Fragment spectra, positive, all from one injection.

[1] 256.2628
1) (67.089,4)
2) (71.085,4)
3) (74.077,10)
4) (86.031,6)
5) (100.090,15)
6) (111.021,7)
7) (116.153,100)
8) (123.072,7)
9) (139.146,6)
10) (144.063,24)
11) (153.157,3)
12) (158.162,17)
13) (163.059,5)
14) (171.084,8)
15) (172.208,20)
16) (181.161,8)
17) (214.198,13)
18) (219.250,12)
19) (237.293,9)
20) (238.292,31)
Ion formula probably C16H34NO+. A better scan would help confirm this. Much of the strong signal is not assigned to this ion. It comes off at 23.4 min.

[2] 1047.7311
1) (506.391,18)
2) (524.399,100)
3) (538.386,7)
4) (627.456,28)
The ion is C52H109N2O14P2+. A better scan would help confirm this. Much of the strong signal is not assigned to this ion. It comes off at 23.5 min.

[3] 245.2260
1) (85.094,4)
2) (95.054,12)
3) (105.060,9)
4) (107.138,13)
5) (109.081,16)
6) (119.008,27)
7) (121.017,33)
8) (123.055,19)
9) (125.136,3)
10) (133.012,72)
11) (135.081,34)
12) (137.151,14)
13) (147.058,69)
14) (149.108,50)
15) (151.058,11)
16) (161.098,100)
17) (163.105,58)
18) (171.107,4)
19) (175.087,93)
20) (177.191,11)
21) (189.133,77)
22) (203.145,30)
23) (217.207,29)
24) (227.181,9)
The ion is C18H29+. A better scan would help confirm this. Much of the strong signal is not assigned to this ion. It comes off at 23.5 min.

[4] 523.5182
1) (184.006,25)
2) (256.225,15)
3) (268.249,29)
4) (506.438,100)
The ion is C33H67N2O2+. A better scan would help confirm this. Much of the strong signal is not assigned to this ion. It comes off at 23.5 min.

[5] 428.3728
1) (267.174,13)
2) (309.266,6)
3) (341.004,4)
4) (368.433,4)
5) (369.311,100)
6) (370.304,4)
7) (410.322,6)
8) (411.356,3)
Ion formula probably C25H50NO4+. A better scan would help confirm this. Much of the strong signal is not assigned to this ion. It comes off at 23.6 min.

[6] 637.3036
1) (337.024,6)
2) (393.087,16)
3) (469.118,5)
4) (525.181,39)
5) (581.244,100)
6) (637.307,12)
Neutral losses: C4H8 to 581.244. Ranked ion formulas (unconfirmed): C29H49O15+ (96% of fragment height). The first would be C29H48O15 as [M+H]+. If C29H49O15+: fragment formulas: 581.244 C25H41O15+, 525.181 C21H33O15+, 469.118 C17H25O15+, 393.087 C11H21O15+, 337.024 C7H13O15+. It comes off at 23.6 min.

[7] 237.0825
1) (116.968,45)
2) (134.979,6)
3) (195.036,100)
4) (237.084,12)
Reads as calcium adduct ion (CaC8H21O3S+). It comes off at 23.7 min.

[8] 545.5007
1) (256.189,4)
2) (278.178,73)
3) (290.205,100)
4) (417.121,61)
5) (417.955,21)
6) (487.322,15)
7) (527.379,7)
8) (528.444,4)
Ion formula probably C33H66N2NaO2+. Another ion of the same compound would help confirm this. It comes off at 23.7 min.

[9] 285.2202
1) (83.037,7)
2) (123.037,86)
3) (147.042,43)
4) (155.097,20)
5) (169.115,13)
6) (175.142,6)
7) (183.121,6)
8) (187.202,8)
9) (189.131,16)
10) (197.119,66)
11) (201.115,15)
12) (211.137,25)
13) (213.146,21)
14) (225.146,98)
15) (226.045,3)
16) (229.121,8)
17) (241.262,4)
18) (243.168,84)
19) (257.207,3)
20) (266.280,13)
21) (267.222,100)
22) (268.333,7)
The ion is C20H29O+. A better scan would help confirm this. Much of the strong signal is not assigned to this ion. It comes off at 23.7 min.

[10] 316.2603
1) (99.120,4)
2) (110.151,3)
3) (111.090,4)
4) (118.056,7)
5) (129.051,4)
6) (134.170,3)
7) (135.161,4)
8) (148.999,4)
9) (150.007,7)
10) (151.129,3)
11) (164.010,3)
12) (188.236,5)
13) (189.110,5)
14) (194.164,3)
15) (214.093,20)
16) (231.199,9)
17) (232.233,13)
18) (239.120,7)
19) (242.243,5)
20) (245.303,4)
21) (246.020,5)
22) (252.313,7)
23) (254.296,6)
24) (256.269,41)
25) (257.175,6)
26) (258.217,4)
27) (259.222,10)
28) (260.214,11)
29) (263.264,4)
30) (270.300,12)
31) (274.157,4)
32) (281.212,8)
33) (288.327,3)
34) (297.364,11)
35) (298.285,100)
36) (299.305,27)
The ion is C19H35NNaO+. Another ion of the same compound would help confirm this. Much of the strong signal is not assigned to this ion. It comes off at 23.8 min.

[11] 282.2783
1) (95.085,3) (C7H11+)
2) (97.065,1) (C6H9O+)
3) (97.101,4) (C7H13+)
4) (100.076,2) (C5H10NO+)
5) (109.101,3) (C8H13+)
6) (111.081,1) (C7H11O+)
7) (111.117,3) (C8H15+)
8) (114.091,4) (C6H12NO+)
9) (121.101,2) (C9H13+)
10) (123.117,2) (C9H15+)
11) (125.096,2) (C8H13O+)
12) (125.133,1) (C9H17+)
13) (128.107,4) (C7H14NO+)
14) (135.117,4) (C10H15+)
15) (137.133,2) (C10H17+)
16) (139.112,2) (C9H15O+)
17) (142.123,3) (C8H16NO+)
18) (149.133,4) (C11H17+)
19) (151.148,1) (C11H19+)
20) (153.128,2) (C10H17O+)
21) (156.139,3) (C9H18NO+)
22) (163.149,3)
23) (165.164,1) (C12H21+)
24) (167.144,1) (C11H19O+)
25) (170.154,3) (C10H20NO+)
26) (177.164,3)
27) (181.159,1) (C12H21O+)
28) (184.170,3) (C11H22NO+)
29) (191.180,2)
30) (198.186,3) (C12H24NO+)
31) (209.191,1) (C14H25O+)
32) (212.201,3) (C13H26NO+)
33) (226.217,3) (C14H28NO+)
34) (247.243,16) (C18H31+)
35) (265.253,20) (C18H33O+)
36) (282.279,100) (C18H36NO+ precursor)
Tentatively the lipid FA 18:1 amide (C18H35NO, [M+H]+). It comes off at 23.9 min.

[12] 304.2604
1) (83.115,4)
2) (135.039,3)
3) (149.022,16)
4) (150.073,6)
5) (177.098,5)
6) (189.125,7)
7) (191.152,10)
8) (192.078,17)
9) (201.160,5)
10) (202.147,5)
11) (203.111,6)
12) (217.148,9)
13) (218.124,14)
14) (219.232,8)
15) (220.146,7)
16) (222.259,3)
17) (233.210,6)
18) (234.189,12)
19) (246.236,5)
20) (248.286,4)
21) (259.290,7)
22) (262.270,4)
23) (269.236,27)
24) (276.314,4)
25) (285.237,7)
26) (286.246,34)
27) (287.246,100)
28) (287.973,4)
The ion is C18H35NNaO+. Another ion of the same compound would help confirm this. Much of the strong signal is not assigned to this ion. It comes off at 24.0 min.

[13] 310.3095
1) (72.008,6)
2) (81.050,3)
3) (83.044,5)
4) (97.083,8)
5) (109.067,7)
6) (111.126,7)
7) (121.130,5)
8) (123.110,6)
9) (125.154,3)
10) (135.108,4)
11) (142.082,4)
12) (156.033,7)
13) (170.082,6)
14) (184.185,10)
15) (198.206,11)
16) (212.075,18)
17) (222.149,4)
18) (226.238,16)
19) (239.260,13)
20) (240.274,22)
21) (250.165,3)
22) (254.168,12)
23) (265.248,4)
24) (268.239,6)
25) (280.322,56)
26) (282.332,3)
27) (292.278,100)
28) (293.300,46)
Ion formula probably C20H40NO+. A better scan would help confirm this. Much of the strong signal is not assigned to this ion. It comes off at 24.1 min.

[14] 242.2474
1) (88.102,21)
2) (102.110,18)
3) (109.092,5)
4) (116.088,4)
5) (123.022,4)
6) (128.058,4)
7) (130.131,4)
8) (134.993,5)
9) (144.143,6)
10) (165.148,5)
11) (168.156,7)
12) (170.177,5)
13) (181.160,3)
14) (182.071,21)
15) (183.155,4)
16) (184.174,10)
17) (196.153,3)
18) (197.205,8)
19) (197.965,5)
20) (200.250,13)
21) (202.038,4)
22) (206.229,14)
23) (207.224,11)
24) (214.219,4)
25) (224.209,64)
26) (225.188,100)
Ion formula probably C15H32NO+. A better scan would help confirm this. Much of the strong signal is not assigned to this ion. It comes off at 24.1 min.

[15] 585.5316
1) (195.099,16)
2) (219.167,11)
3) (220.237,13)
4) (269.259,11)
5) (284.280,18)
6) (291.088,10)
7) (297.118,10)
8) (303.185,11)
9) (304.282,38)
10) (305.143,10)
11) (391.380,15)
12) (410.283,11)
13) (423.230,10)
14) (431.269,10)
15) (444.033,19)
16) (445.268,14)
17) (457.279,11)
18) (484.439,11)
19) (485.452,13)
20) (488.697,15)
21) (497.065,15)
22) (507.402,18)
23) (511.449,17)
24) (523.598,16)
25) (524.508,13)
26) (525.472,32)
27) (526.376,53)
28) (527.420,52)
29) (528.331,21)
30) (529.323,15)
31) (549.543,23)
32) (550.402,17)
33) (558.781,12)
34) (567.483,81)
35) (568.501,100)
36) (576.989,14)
The ion is C36H70N2NaO2+. Another ion of the same compound would help confirm this. Much of the strong signal is not assigned to this ion. It comes off at 24.3 min.

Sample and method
Species: Homo sapiens
Instrument: LTQ Orbitrap Velos
Study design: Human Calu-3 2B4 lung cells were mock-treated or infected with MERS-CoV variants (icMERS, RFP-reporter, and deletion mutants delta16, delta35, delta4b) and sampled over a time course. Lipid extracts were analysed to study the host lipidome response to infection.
Run details: treatment: MERS-CoV delta4b mutant infection; time: 12 hours; material: Calu-3 2B4 cells; method: lipidomics, positive mode
Study: Human Calu-3 cell lipidome response to an icMERS coronavirus
Keywords: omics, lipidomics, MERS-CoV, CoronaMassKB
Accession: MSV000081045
